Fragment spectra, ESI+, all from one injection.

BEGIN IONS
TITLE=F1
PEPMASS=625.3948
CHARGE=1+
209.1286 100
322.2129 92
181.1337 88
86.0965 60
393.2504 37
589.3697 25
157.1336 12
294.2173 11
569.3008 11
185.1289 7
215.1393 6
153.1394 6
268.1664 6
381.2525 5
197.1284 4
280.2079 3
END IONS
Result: Tentative composition C30H53N6O8+. Elutes at 12.0 min.
Annotated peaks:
  86.0965 C5H12N+
  153.1394 C9H17N2+
  157.1336 C8H17N2O+
  181.1337 C10H17N2O+
  185.1289 C9H17N2O2+
  209.1286 C11H17N2O2+
  215.1393 C10H19N2O3+
  268.1664 C13H22N3O3+
  294.2173 C16H28N3O2+
  322.2129 C17H28N3O3+
  589.3697 C30H49N6O6+ (loss of 2 H2O)

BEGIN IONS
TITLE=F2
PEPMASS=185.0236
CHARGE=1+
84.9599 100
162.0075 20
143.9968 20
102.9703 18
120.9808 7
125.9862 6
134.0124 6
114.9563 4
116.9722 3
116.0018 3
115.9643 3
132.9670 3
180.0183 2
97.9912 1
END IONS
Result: Reads as calcium adduct ion (CaC5H9N2O3+). Elutes at 12.0 min.

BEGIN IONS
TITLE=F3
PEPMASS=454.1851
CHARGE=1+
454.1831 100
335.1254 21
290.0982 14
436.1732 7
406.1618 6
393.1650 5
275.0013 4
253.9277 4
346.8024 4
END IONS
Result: Mass differences fit H2O to 436.1732. No confident formula. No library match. Elutes at 12.0 min.

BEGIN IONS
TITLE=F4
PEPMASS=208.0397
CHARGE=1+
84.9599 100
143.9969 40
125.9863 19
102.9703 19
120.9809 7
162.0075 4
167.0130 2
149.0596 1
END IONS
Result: Reads as calcium adduct ion (CaC7H10N3O2+). Elutes at 11.9 min.

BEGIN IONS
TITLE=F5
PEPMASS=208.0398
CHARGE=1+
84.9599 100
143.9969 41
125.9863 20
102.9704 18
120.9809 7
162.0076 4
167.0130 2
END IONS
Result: Reads as calcium adduct ion (CaC7H10N3O2+). Elutes at 12.0 min.

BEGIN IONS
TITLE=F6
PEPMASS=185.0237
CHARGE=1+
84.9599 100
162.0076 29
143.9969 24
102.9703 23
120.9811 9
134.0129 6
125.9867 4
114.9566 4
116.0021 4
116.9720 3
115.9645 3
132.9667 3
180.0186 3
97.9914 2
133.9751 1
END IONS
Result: Reads as calcium adduct ion (CaC5H9N2O3+). Elutes at 12.0 min.

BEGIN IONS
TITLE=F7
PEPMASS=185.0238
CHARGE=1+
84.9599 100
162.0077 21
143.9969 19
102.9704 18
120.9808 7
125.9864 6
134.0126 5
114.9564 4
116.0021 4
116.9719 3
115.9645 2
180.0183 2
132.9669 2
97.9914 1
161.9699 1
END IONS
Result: Reads as calcium adduct ion (CaC5H9N2O3+). Elutes at 12.1 min.

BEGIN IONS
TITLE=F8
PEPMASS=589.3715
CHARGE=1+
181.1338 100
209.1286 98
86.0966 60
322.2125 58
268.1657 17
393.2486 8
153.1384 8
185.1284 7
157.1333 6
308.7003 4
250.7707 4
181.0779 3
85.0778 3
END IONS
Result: Tentative composition C30H49N6O6+. Elutes at 11.9 min.
Annotated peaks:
  86.0966 C5H12N+
  153.1384 C9H17N2+
  157.1333 C8H17N2O+
  181.1338 C10H17N2O+
  185.1284 C9H17N2O2+
  209.1286 C11H17N2O2+
  268.1657 C13H22N3O3+
  322.2125 C17H28N3O3+
  393.2486 C20H33N4O4+ (loss of C10H16N2O2)

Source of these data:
Organism or sample type: Fusarium culmorum
Instrument: Q-Exactive
Preparation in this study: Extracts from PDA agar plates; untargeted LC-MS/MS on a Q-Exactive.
Sample metadata: medium: PDA agar; treatment: monoculture
Study: Fusarium - Serratia Interaction
